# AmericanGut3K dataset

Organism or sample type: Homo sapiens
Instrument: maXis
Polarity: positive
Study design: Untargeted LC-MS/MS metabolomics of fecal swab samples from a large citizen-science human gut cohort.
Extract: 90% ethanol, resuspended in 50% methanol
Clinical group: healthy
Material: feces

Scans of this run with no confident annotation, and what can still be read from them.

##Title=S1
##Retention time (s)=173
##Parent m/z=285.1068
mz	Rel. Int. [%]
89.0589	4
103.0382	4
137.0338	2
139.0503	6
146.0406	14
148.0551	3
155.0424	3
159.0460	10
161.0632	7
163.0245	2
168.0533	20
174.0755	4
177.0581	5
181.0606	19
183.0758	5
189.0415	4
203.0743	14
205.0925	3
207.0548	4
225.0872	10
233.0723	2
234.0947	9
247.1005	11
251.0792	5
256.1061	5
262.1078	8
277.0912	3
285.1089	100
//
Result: Tentative composition C15H18NaO4+. This scan alone may not settle the call.

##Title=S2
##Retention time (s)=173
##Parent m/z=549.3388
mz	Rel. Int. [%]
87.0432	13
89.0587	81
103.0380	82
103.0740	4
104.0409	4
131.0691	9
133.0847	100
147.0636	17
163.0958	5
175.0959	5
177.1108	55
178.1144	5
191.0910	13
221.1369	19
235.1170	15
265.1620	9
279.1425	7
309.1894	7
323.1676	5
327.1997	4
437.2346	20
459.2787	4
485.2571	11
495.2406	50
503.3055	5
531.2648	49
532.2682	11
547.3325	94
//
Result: Low-mass fragments fit 103.0380 C4H7O3+, 89.0587 C4H9O2+, 87.0432 C4H7O2+. Commonly read as 89.0587 (polyethylene glycol unit), though other structures fit.

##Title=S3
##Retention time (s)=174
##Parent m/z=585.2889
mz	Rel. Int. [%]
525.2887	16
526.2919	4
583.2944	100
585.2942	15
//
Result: Tentative composition C24H50KO13+. This scan alone may not settle the call. Some main peaks are unassigned, so the spectrum may be mixed.

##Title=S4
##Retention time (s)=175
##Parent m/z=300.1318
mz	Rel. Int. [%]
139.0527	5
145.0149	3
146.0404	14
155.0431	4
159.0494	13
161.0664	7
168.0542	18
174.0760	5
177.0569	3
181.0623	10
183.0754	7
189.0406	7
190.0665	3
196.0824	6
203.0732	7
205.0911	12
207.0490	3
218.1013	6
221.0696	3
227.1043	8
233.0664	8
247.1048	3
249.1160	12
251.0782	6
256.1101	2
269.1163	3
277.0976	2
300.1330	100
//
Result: Tentative composition C16H18N3O3+. This scan alone may not settle the call.

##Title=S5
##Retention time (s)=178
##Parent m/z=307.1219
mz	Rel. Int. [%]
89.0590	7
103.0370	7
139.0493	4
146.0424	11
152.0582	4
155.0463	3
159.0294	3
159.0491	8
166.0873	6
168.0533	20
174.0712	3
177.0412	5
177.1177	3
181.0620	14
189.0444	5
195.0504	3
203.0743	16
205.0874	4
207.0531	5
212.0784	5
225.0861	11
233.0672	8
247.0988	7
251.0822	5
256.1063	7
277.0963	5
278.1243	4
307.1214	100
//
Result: Low-mass fragments fit 139.0493 C6H7N2O2+, 89.0590 C4H9O2+. Commonly read as 89.0590 (polyethylene glycol unit), though other structures fit.

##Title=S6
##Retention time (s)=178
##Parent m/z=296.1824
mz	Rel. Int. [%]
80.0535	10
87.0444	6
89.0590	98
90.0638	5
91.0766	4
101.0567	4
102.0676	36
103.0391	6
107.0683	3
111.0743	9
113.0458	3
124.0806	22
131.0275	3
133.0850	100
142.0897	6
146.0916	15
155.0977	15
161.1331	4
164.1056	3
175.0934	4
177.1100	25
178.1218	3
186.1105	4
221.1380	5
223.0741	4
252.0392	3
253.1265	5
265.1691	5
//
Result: Tentative composition C16H26NO4+. This scan alone may not settle the call.
Annotated peaks: m/z 87.0444 C4H7O2+; m/z 103.0391 C4H7O3+ loss of C12H19NO; m/z 186.1105 C9H16NO3+ loss of C7H10O

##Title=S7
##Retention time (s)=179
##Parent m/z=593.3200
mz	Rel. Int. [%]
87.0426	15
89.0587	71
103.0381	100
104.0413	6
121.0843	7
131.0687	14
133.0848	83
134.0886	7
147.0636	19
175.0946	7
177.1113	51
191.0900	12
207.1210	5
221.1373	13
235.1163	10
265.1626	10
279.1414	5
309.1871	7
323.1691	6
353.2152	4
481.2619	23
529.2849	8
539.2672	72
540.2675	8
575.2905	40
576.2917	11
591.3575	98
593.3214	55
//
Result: Low-mass fragments fit 121.0843 C5H13O3+, 103.0381 C4H7O3+, 89.0587 C4H9O2+. Commonly read as 89.0587 (polyethylene glycol unit), though other structures fit.

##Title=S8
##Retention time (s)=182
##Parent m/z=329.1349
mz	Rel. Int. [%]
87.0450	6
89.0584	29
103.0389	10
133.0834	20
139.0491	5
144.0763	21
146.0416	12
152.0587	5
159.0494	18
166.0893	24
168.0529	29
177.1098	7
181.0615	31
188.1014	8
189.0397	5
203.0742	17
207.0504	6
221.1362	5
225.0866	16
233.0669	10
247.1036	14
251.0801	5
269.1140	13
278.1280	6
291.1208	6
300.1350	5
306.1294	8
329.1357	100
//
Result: Precursor loses C2H4O2 to 269.1140. Low-mass fragments fit 139.0491 C6H7N2O2+, 103.0389 C4H7O3+, 89.0584 C4H9O2+. Commonly read as 89.0584 (polyethylene glycol unit), though other structures fit.
